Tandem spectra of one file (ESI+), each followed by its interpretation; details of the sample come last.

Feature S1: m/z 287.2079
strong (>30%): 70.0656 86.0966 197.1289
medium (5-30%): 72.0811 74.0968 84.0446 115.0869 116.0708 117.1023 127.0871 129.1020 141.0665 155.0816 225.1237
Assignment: Ranked ion formulas (unconfirmed): C13H27N4O3+ (88% of fragment height). If right, neutral C13H26N4O3, [M+H]+. Assuming C13H27N4O3+: peaks explained: 197.1289 C10H17N2O2+, 155.0816 C7H11N2O2+, 141.0665 C6H9N2O2+, 129.1020 C6H13N2O+, 127.0871 C6H11N2O+, 117.1023 C5H13N2O+, 116.0708 C5H10NO2+, 115.0869 C5H11N2O+, 86.0966 C5H12N+, 84.0446 C4H6NO+, 74.0968 C4H12N+, 72.0811 C4H10N+, 70.0656 C4H8N+. Observed at 1.4 min.

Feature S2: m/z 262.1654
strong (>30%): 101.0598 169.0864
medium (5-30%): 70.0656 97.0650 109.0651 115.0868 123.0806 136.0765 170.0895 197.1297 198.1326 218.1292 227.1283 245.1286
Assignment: Ion formula probably C12H24NO5+. Estimated probability 0.62. Observed at 1.4 min.
Peaks: 227.1283 C12H19O4+ (H2O + NH3 lost); 169.0864 C9H13O3+ (C3H11NO2 lost); 109.0651 C7H9O+; 101.0598 C5H9O2+; 97.0650 C6H9O+

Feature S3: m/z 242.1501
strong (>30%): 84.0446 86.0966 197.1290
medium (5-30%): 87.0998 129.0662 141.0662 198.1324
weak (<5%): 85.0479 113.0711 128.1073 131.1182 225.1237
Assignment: [M+H]+ of C11H19N3O3; a weak lead is CC(C)CC1NC(=O)C(CCC(N)=O)NC1=O or something close to it. Class: Carboxylic acids and derivatives. Estimated probability 0.51. Observed at 1.5 min.
Possible structures for C11H19N3O3 [M+H]+ (probability): CC(C)CC1NC(=O)C(CCC(N)=O)NC1=O 51%; CC(C)CC(NC(=O)C1CCC(=O)N1)C(N)=O 14%; something else 35%
Peaks: 225.1237 C11H17N2O3+ (NH3 lost); 197.1290 C10H17N2O2+ (CH3NO lost); 141.0662 C6H9N2O2+; 129.0662 C5H9N2O2+; 86.0966 C5H12N+; 84.0446 C4H6NO+

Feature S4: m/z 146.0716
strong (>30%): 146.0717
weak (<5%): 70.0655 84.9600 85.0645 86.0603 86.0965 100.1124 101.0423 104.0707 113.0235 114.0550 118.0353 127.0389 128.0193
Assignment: Fragments with one fitting formula: 86.0965 C5H12N+, 70.0655 C4H8N+. Often a marker: 86.0965 (leucine or isoleucine immonium), 70.0655 (proline immonium); isomers are possible. Observed at 1.5 min.

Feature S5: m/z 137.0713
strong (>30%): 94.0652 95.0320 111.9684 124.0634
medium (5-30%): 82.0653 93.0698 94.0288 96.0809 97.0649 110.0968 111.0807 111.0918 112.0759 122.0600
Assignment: Ion formula probably C7H9N2O+. Estimated probability 0.61. Observed at 1.5 min.
Peaks: 124.0634 C6H8N2O+•; 97.0649 C6H9O+ (CN2 lost); 94.0652 C6H8N+ (HNCO lost); 94.0288 C5H4NO+ (C2H5N lost); 82.0653 C5H8N+ (C2HNO lost)

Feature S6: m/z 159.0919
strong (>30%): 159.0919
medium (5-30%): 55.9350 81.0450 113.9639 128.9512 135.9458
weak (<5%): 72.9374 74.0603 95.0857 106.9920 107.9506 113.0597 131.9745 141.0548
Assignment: Likely formula C10H10N2 ([M+H]+, ion C10H11N2+). Observed at 1.5 min.

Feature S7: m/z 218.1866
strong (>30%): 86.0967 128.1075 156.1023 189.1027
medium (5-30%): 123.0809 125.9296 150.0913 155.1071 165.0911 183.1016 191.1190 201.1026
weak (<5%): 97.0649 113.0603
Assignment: Ion formula probably C10H24N3O2+. Observed at 1.5 min.

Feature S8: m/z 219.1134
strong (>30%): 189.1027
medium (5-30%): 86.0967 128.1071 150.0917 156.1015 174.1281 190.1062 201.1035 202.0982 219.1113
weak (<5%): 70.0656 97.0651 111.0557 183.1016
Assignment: Likely formula C12H14N2O2 ([M+H]+, ion C12H15N2O2+). Estimated probability 0.77. Observed at 1.6 min.
Peaks: 219.1113 precursor; 201.1035 C12H13N2O+ (H2O lost); 189.1027 C11H13N2O+ (CH2O lost); 150.0917 C9H12NO+ (C3H3NO lost); 111.0557 C5H7N2O+; 97.0651 C6H9O+

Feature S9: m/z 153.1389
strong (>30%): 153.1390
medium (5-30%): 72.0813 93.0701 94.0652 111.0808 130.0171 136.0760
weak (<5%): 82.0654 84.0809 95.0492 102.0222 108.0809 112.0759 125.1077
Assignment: The ion is C9H17N2+. Observed at 1.7 min.

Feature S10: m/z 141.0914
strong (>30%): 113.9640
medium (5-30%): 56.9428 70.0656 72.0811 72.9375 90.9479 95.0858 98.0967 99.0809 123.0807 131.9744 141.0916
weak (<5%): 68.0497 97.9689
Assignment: Likely formula C8H12O2 ([M+H]+, ion C8H13O2+). Some main peaks are unassigned, so the spectrum may be mixed. Observed at 1.7 min.

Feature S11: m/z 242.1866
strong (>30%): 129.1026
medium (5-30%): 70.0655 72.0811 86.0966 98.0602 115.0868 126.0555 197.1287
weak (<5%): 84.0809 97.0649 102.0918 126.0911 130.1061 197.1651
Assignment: The ion is C12H24N3O2+. Class: Carboxylic acids and derivatives. This scan alone may not settle the call. Estimated probability 0.96. Observed at 1.7 min.
Peaks: 197.1651 C11H21N2O+ (CH3NO lost); 197.1287 C10H17N2O2+ (C2H7N lost); 129.1026 C6H13N2O+; 126.0555 C6H8NO2+; 115.0868 C5H11N2O+; 98.0602 C5H8NO+; 97.0649 C6H9O+; 86.0966 C5H12N+; 72.0811 C4H10N+; 70.0655 C4H8N+

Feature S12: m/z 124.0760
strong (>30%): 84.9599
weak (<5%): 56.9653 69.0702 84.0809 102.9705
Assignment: Ion formula probably C7H10NO+. This scan alone may not settle the call. Some main peaks are unassigned, so the spectrum may be mixed. Observed at 1.7 min.

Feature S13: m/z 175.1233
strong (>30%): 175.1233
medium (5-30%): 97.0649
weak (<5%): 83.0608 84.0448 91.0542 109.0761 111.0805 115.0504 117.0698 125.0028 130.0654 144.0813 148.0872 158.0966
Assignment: Likely formula C11H14N2 ([M+H]+, ion C11H15N2+). Estimated probability 0.76. Observed at 1.7 min.
Peaks: 175.1233 precursor; 158.0966 C11H12N+ (NH3 lost); 144.0813 C10H10N+ (CH5N lost); 130.0654 C9H8N+ (C2H7N lost); 117.0698 C9H9+ (C2H6N2 lost); 109.0761 C6H9N2+ (C5H6 lost); 91.0542 C7H7+ (C4H8N2 lost); 83.0608 C4H7N2+ (C7H8 lost)

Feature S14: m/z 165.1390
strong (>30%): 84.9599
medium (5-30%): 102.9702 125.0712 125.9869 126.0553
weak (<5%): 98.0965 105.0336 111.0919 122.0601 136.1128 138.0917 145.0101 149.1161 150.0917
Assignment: The ion is C10H17N2+. This scan alone may not settle the call. Some main peaks are unassigned, so the spectrum may be mixed. Observed at 1.7 min.

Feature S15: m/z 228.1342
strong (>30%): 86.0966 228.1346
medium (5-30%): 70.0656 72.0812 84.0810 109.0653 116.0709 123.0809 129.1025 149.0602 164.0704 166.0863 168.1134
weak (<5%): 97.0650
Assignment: Ion formula probably C10H18N3O3+. Another ion of the same compound would help confirm this. Estimated probability 0.56. Observed at 1.7 min.
Peaks: 228.1346 precursor; 168.1134 C8H14N3O+ (C2H4O2 lost); 166.0863 C9H12NO2+ (CH6N2O lost); 164.0704 C9H10NO2+ (CH8N2O lost); 149.0602 C9H9O2+ (CH9N3O lost); 129.1025 C6H13N2O+ (C4H5NO2 lost); 116.0709 C5H10NO2+; 109.0653 C7H9O+; 97.0650 C6H9O+; 86.0966 C5H12N+; 84.0810 C5H10N+; 72.0812 C4H10N+; 70.0656 C4H8N+

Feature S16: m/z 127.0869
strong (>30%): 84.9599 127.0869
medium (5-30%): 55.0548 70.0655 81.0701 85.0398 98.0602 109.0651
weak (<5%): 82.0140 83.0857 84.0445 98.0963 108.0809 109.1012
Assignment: Likely formula C6H10N2O ([M+H]+, ion C6H11N2O+). Observed at 1.8 min.

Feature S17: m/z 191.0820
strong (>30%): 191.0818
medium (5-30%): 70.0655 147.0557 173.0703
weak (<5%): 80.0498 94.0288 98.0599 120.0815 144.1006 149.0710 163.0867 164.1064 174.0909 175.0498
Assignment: Ion formula probably C10H11N2O2+. Estimated probability 0.51. Observed at 1.8 min.
Peaks: 191.0818 precursor; 175.0498 C9H7N2O2+ (CH4 lost); 163.0867 C9H11N2O+ (CO lost); 149.0710 C8H9N2O+ (C2H2O lost); 147.0557 C8H7N2O+ (C2H4O lost); 120.0815 C8H10N+ (C2HNO2 lost); 98.0599 C5H8NO+ (C5H3NO lost); 94.0288 C5H4NO+ (C5H7NO lost); 80.0498 C5H6N+; 70.0655 C4H8N+

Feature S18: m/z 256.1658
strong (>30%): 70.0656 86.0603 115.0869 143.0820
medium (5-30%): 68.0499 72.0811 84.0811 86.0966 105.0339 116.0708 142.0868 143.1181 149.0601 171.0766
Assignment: Ion formula probably C12H22N3O3+. Class: Carboxylic acids and derivatives. Estimated probability 0.82. Observed at 1.8 min.
Peaks: 171.0766 C7H11N2O3+ (C5H11N lost); 149.0601 C9H9O2+; 143.1181 C7H15N2O+; 143.0820 C6H11N2O2+; 142.0868 C7H12NO2+; 116.0708 C5H10NO2+; 115.0869 C5H11N2O+; 105.0339 C7H5O+; 86.0966 C5H12N+; 86.0603 C4H8NO+; 84.0811 C5H10N+; 72.0811 C4H10N+; 70.0656 C4H8N+; 68.0499 C4H6N+

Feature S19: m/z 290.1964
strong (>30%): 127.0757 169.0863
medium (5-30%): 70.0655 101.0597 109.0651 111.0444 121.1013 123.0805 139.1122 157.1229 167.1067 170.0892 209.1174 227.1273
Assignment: Ion formula probably C14H28NO5+. Observed at 1.8 min.

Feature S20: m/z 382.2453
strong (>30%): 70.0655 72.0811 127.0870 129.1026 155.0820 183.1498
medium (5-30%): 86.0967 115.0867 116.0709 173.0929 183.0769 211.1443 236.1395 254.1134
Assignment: Likely formula C18H31N5O4 ([M+H]+, ion C18H32N5O4+). Estimated probability 0.72. Observed at 1.8 min.
Peaks: 254.1134 C11H16N3O4+; 236.1395 C12H18N3O2+; 211.1443 C11H19N2O2+; 183.1498 C10H19N2O+; 183.0769 C8H11N2O3+; 173.0929 C7H13N2O3+; 155.0820 C7H11N2O2+; 129.1026 C6H13N2O+; 127.0870 C6H11N2O+; 116.0709 C5H10NO2+; 115.0867 C5H11N2O+; 86.0967 C5H12N+; 72.0811 C4H10N+; 70.0655 C4H8N+

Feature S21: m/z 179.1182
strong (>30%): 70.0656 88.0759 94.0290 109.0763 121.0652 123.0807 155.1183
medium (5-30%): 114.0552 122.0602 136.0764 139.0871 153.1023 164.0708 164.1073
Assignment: Ion formula probably C10H15N2O+. Estimated probability 0.88. Observed at 1.8 min.
Peaks: 153.1023 C8H13N2O+ (C2H2 lost); 139.0871 C7H11N2O+ (C3H4 lost); 136.0764 C8H10NO+ (C2H5N lost); 122.0602 C7H8NO+ (C3H7N lost); 121.0652 C8H9O+ (C2H6N2 lost); 109.0763 C6H9N2+ (C4H6O lost); 94.0290 C5H4NO+ (C5H11N lost); 88.0759 C4H10NO+ (C6H5N lost); 70.0656 C4H8N+

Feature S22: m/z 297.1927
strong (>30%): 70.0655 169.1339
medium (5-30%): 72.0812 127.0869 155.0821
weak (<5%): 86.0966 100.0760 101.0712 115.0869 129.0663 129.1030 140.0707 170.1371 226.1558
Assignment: Ion formula probably C14H25N4O3+. Estimated probability 0.77. Observed at 1.9 min.
Peaks: 226.1558 C11H20N3O2+ (C3H5NO lost); 169.1339 C9H17N2O+; 155.0821 C7H11N2O2+; 129.0663 C5H9N2O2+; 127.0869 C6H11N2O+; 100.0760 C5H10NO+; 72.0812 C4H10N+; 70.0655 C4H8N+

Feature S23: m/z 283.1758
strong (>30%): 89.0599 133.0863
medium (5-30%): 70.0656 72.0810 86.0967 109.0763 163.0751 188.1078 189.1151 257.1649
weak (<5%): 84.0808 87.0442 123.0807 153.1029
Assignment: Fragments with one fitting formula: 133.0863 C6H13O3+, 109.0763 C6H9N2+, 89.0599 C4H9O2+, 86.0967 C5H12N+, 72.0810 C4H10N+, 70.0656 C4H8N+. Often a marker: 133.0863 (polyethylene glycol unit), 89.0599 (polyethylene glycol unit), 70.0656 (proline immonium); isomers are possible. Observed at 1.9 min.

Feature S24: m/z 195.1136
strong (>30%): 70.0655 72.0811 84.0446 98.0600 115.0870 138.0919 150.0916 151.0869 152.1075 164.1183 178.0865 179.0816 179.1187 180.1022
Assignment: Ion formula probably C10H15N2O2+. Estimated probability 0.57. Observed at 1.9 min.
Peaks: 179.0816 C9H11N2O2+ (CH4 lost); 178.0865 C10H12NO2+ (NH3 lost); 152.1075 C9H14NO+ (HNCO lost); 151.0869 C8H11N2O+ (C2H4O lost); 150.0916 C9H12NO+ (CH3NO lost); 138.0919 C8H12NO+ (C2H3NO lost); 115.0870 C5H11N2O+ (C5H4O lost); 98.0600 C5H8NO+ (C5H7NO lost); 84.0446 C4H6NO+; 72.0811 C4H10N+; 70.0655 C4H8N+

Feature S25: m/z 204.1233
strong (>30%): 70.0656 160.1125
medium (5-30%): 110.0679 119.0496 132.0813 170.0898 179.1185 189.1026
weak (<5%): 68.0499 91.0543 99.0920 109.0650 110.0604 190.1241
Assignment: The ion is C9H18NO4+. This scan alone may not settle the call. Estimated probability 0.98. Observed at 1.9 min.
Peaks: 119.0496 C8H7O+ (CH11NO3 lost); 109.0650 C7H9O+ (C2H9NO3 lost); 91.0543 C7H7+

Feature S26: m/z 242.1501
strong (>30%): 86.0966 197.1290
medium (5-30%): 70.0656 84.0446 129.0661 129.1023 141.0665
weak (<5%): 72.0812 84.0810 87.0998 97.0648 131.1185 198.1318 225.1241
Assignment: [M+H]+ of C11H19N3O3; a weak lead is CC(C)CC1NC(=O)C(CCC(N)=O)NC1=O or something close to it. Class: Carboxylic acids and derivatives. Estimated probability 0.50. Observed at 1.9 min.
Possible structures for C11H19N3O3 [M+H]+ (probability): CC(C)CC1NC(=O)C(CCC(N)=O)NC1=O 50%; CC(C)CC(NC(=O)C1CCC(=O)N1)C(N)=O 14%; something else 36%
Peaks: 225.1241 C11H17N2O3+ (NH3 lost); 197.1290 C10H17N2O2+ (CH3NO lost); 141.0665 C6H9N2O2+; 129.1023 C6H13N2O+; 129.0661 C5H9N2O2+; 86.0966 C5H12N+; 84.0446 C4H6NO+; 70.0656 C4H8N+

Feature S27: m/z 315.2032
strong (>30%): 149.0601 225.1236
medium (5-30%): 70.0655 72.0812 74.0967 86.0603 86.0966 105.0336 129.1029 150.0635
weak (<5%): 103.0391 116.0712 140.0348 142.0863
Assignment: Ion formula probably C14H27N4O4+. Another ion of the same compound would help confirm this. Estimated probability 0.74. Observed at 1.9 min.
Peaks: 225.1236 C11H17N2O3+ (C3H10N2O lost); 149.0601 C9H9O2+; 129.1029 C6H13N2O+; 116.0712 C5H10NO2+; 105.0336 C7H5O+; 86.0966 C5H12N+; 86.0603 C4H8NO+; 74.0967 C4H12N+; 72.0812 C4H10N+; 70.0655 C4H8N+

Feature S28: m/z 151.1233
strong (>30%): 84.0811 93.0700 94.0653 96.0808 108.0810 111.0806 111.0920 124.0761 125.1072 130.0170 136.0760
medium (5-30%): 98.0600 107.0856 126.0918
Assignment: Ion formula probably C9H15N2+. This scan alone may not settle the call. Estimated probability 0.86. Observed at 1.9 min.
Peaks: 125.1072 C7H13N2+ (C2H2 lost); 111.0920 C6H11N2+ (C3H4 lost); 108.0810 C7H10N+ (C2H5N lost); 107.0856 C8H11+ (CH4N2 lost); 96.0808 C6H10N+ (C3H5N lost); 94.0653 C6H8N+ (C3H7N lost); 93.0700 C7H9+ (C2H6N2 lost); 84.0811 C5H10N+ (C4H5N lost)

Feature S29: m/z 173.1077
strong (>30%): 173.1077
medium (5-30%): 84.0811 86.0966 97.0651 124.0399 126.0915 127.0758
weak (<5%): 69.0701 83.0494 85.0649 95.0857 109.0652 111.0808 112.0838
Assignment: Ion formula probably C11H13N2+. Observed at 1.9 min.

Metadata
Organism or sample type: Homo sapiens
Acquired on: Q Exactive
Study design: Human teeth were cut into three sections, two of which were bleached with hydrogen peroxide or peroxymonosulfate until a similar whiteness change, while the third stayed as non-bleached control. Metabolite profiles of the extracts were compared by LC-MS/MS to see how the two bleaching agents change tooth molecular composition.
Material: tooth crown (enamel and dentin)
Method: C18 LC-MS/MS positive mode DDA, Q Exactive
Treatment: peroxymonosulfate bleaching
Title: phase 3 300 human teeth samples
MassIVE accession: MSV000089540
